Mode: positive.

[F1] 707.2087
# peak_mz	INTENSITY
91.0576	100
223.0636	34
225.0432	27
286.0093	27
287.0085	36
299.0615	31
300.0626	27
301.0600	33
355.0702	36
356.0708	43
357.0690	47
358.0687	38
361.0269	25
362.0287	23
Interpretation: Unknown. Observed at 12.9 min.

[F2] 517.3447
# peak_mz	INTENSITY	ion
85.1014	13	C6H13+
189.0315	3
265.0630	100	C13H14O4P+
391.2040	53	C22H32O4P+
517.3441	49	C31H50O4P+ (precursor)
Interpretation: Tentative composition C31H50O4P+. Class: Organic phosphoric acids and derivatives. (p = 0.88). Observed at 12.9 min.

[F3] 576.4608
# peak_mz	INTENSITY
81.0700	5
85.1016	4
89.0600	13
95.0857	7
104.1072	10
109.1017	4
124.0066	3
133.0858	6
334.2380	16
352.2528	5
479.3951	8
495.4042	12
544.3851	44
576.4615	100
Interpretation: Ion formula C33H63NNaO5+; adduct and structure open. This scan alone may not settle the call. Observed at 13.1 min.

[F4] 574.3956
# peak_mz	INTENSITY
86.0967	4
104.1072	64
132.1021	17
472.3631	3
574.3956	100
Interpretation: Formula candidates: C30H56NO9+ 0.85. Under C30H56NO9+: fragment formulas: 472.3631 C26H50NO6+, 132.1021 C6H14NO2+, 104.1072 C5H14NO+, 86.0967 C5H12N+. Observed at 13.1 min.

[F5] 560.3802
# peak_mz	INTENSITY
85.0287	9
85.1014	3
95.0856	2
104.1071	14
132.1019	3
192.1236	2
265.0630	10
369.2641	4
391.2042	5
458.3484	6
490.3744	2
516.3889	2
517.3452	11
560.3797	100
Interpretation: Small ions: 132.1019 C6H14NO2+, 104.1071 C5H14NO+, 95.0856 C7H11+, 85.1014 C6H13+, 85.0287 C4H5O2+. Often a marker: 104.1071 (choline); isomers are possible. Observed at 13.1 min.

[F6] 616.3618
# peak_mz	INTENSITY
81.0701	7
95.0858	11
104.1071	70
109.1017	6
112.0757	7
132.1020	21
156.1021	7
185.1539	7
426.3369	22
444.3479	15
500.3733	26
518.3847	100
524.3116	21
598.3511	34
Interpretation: Precursor loses H2O to 598.3511, H3PO4 to 518.3847. Formula candidates: C31H55NO9P+ 0.84. The first would be C31H54NO9P as [M+H]+. Under C31H55NO9P+: main product ions: 598.3511 C31H53NO8P+, 518.3847 C31H52NO5+, 444.3479 C28H46NO3+, 426.3369 C28H44NO2+, 185.1539 C11H21O2+, 156.1021 C8H14NO2+, 132.1020 C6H14NO2+, 112.0757 C6H10NO+, 109.1017 C8H13+, 104.1071 C5H14NO+, 95.0858 C7H11+, 81.0701 C6H9+. Observed at 13.1 min.

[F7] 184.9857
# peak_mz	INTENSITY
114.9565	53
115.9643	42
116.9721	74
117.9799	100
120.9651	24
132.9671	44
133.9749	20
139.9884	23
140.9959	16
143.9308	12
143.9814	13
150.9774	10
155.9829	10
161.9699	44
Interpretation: Likely inorganic or metal-containing ion. (p = 0.80). Observed at 12.9 min.

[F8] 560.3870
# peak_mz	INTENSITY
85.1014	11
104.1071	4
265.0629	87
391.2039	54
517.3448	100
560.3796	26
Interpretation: Small ions: 85.1014 C6H13+. Formula candidates: C33H55NO4P+ 0.34. Observed at 12.9 min.

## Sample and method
Source given for the study: environmental samples
MS platform: Q Exactive
Preparation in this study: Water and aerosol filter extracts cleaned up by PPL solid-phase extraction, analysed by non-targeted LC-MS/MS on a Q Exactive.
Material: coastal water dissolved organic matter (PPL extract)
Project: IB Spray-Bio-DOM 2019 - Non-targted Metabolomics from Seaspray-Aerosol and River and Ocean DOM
